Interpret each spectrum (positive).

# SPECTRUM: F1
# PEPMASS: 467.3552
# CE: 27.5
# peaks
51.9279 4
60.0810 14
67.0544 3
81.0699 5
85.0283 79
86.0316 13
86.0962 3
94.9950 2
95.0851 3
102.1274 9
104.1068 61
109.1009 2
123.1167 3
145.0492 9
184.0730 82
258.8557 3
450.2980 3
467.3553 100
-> Low-mass fragments fit 104.1068 C5H14NO+, 102.1274 C6H16N+, 85.0283 C4H5O2+, 81.0699 C6H9+, 60.0810 C3H10N+. Often a marker: 104.1068 (choline), 85.0283 (the acylcarnitine marker); isomers are possible. No formula scored well. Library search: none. RT = 4.9 min

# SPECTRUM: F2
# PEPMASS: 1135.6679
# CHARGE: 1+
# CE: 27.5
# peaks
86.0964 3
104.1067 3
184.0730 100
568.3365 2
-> Best ion formula, uncertain: C60H101N2O14P2+. RT = 5.0 min

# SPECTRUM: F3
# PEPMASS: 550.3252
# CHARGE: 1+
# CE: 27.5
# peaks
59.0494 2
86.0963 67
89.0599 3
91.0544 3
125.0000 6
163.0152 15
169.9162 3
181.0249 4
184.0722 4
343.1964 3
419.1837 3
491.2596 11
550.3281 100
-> Best ion formula, uncertain: C30H49NO6P+. RT = 5.0 min.
Peaks:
- 550.3281 C30H49NO6P+ (precursor)
- 181.0249 C5H10O5P+
- 163.0152 C5H8O4P+
- 125.0000 C2H6O4P+
- 86.0963 C5H12N+
Possible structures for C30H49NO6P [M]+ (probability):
- CCC=CCC=CCC=CCC=CCC=CCC=CCCC(=O)OCC1COP(=O)(OCC[N+](C)(C)C)O1 (in silico) (0.09)
- not listed (0.91)

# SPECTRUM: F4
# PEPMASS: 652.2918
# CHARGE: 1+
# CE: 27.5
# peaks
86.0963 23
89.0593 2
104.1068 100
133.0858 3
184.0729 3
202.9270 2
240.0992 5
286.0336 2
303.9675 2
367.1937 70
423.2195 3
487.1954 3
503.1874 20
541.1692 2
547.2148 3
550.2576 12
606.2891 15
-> Low-mass fragments fit 104.1068 C5H14NO+, 86.0963 C5H12N+. Often a marker: 104.1068 (choline); isomers are possible. No formula scored well. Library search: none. RT = 5.0 min

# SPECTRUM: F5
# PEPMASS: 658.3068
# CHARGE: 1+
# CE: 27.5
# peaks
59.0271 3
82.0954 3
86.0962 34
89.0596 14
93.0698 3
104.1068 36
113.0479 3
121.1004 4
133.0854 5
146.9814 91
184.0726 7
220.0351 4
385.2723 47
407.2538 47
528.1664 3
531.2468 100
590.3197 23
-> Low-mass fragments fit 133.0854 C6H13O3+, 104.1068 C5H14NO+, 89.0596 C4H9O2+, 86.0962 C5H12N+. Often a marker: 104.1068 (choline); isomers are possible. No formula scored well. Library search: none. RT = 5.0 min

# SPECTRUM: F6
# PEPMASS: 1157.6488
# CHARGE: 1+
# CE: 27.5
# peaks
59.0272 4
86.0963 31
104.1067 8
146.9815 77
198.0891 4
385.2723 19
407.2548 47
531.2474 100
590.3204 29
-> Ion formula C60H100N2NaO14P2+; adduct and structure open. RT = 5.0 min.
Peaks:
- 146.9815 C2H5NaO4P+
- 104.1067 C5H14NO+
- 86.0963 C5H12N+

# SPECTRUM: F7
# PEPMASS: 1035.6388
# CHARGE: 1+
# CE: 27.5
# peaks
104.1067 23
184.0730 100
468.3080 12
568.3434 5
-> A weak lead: LPC 18:3, C26H48NO7P, [2M+H]+. This ion alone may not settle the call. RT = 5.0 min.
Peaks:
- 468.3080 C22H47NO7P+
- 104.1067 C5H14NO+

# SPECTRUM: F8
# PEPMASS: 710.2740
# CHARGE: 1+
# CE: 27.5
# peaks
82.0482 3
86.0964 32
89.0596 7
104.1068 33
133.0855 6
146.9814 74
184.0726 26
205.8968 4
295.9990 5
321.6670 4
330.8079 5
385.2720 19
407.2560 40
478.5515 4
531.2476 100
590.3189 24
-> Low-mass fragments fit 133.0855 C6H13O3+, 104.1068 C5H14NO+, 89.0596 C4H9O2+, 86.0964 C5H12N+. Often a marker: 104.1068 (choline); isomers are possible. No formula scored well. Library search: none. RT = 5.0 min

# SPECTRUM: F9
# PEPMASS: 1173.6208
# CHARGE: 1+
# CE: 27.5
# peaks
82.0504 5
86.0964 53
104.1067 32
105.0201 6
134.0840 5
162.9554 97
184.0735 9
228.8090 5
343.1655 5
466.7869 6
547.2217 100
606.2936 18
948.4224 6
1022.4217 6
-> Low-mass fragments fit 104.1067 C5H14NO+, 86.0964 C5H12N+. Often a marker: 104.1067 (choline); isomers are possible. No formula scored well. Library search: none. RT = 5.0 min

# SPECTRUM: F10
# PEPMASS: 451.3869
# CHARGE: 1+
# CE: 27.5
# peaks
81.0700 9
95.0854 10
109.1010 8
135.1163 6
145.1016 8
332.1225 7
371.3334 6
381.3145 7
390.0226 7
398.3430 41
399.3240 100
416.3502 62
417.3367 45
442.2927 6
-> Losses from the precursor: H2O + NH3 to 416.3502. Low-mass fragments fit 135.1163 C10H15+, 109.1010 C8H13+, 95.0854 C7H11+, 81.0700 C6H9+. Ranked ion formulas (unconfirmed): C27H51N2O3+ (score 0.08, explains 33%). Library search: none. RT = 5.0 min

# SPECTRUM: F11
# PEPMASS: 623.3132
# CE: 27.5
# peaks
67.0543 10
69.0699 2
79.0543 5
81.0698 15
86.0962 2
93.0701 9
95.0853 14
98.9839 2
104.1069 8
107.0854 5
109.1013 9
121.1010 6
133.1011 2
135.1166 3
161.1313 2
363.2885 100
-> Low-mass fragments fit 121.1010 C9H13+, 109.1013 C8H13+, 104.1069 C5H14NO+, 95.0853 C7H11+, 93.0701 C7H9+, 81.0698 C6H9+, 79.0543 C6H7+, 67.0543 C5H7+. No formula scored well. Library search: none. RT = 5.0 min

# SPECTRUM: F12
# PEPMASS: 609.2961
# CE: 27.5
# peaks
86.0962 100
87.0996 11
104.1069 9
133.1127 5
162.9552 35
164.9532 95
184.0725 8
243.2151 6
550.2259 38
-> Low-mass fragments fit 104.1069 C5H14NO+, 86.0962 C5H12N+. No formula scored well. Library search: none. RT = 5.0 min

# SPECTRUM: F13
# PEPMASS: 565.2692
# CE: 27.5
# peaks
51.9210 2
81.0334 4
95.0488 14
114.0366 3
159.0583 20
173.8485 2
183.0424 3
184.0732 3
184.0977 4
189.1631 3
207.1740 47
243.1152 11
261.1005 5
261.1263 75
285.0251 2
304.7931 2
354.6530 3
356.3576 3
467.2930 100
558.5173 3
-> Losses from the precursor: H3PO4 to 467.2930. Low-mass fragments fit 95.0488 C6H7O+. No formula scored well. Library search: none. RT = 5.0 min

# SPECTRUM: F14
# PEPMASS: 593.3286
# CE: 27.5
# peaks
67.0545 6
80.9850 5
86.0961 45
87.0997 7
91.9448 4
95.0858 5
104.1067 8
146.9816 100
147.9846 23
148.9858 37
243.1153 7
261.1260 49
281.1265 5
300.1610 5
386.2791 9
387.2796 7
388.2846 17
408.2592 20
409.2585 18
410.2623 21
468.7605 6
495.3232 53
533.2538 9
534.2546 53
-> Losses from the precursor: C3H9N to 534.2546. Low-mass fragments fit 104.1067 C5H14NO+, 86.0961 C5H12N+, 67.0545 C5H7+. Often a marker: 86.0961 (leucine or isoleucine immonium); isomers are possible. No formula scored well. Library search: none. RT = 5.0 min

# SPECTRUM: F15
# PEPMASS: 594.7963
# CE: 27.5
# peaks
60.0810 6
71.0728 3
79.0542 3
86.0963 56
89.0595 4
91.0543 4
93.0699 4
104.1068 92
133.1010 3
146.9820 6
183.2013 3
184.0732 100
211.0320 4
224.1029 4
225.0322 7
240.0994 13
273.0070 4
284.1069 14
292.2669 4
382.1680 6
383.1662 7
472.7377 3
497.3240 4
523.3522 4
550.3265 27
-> Low-mass fragments fit 104.1068 C5H14NO+, 86.0963 C5H12N+, 60.0810 C3H10N+. Often a marker: 104.1068 (choline); isomers are possible. No formula scored well. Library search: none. RT = 5.0 min

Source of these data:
Acquired on: Thermo Q Exactive Orbitrap
Run type: pooled QC
Method: positive mode
Run details: material: Heart; sample source: Heart; chromatography: Reversed phase; Imtakt Cadenza CD-C18 (150 x 2.1mm, 3um); genotype: WT
Study: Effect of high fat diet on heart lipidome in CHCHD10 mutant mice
